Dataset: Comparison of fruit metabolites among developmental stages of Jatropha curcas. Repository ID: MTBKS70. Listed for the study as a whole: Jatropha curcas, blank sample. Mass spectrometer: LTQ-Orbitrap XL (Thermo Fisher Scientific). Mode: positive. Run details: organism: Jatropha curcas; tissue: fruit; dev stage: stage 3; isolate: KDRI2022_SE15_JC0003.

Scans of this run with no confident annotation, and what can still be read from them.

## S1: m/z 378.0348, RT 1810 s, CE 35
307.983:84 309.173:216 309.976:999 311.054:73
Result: Likely inorganic or metal-containing ion. Confidence 0.80.

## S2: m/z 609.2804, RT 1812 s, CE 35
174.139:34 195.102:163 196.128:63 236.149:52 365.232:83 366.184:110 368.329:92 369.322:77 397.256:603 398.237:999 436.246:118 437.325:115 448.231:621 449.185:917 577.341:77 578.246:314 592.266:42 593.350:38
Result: Tentative composition C33H41N2O9+. A better scan would help confirm this.

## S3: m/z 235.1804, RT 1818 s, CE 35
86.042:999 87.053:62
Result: Tentative composition C14H23N2O+. Some main peaks are unassigned, so the spectrum may be mixed.

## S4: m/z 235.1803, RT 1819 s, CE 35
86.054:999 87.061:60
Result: Tentative composition C14H23N2O+. Some main peaks are unassigned, so the spectrum may be mixed.

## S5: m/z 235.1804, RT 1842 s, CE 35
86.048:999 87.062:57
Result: Tentative composition C14H23N2O+. Confidence 0.61.

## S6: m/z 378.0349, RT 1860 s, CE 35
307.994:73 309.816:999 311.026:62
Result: Likely inorganic or metal-containing ion. A better scan would help confirm this. Confidence 0.78.

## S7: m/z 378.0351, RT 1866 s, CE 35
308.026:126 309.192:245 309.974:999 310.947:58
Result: Likely inorganic or metal-containing ion. Confidence 0.80.

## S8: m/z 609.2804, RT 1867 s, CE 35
174.109:34 195.094:180 196.073:65 236.144:93[C17H18N+] 237.156:35 365.344:127 366.289:130 368.208:89[C19H30NO6+] 369.284:114 397.221:754 398.223:999 434.191:34 435.233:44 436.220:123 437.179:104[C22H29O9+] 448.255:853 449.229:945 577.218:82 578.371:373 592.298:47 593.288:39
Result: [M+H]+ of C33H40N2O9; best candidate, uncertain: Reserpine, COC(=O)C1C2CC3c4[nH]c5cc(OC)ccc5c4CCN3CC2CC(OC(=O)c2cc(OC)c(OC)c(OC)c2)C1OC. A better scan would help confirm this. Confidence 0.52.
Ranked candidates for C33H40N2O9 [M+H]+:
- 52% Reserpine, COC(=O)C1C2CC3c4[nH]c5cc(OC)ccc5c4CCN3CC2CC(OC(=O)c2cc(OC)c(OC)c(OC)c2)C1OC
- 3% Methoserpidine, COC(=O)C1C2CC3c4[nH]c5ccc(OC)cc5c4CCN3CC2CC(OC(=O)c2cc(OC)c(OC)c(OC)c2)C1OC
- 45% something else
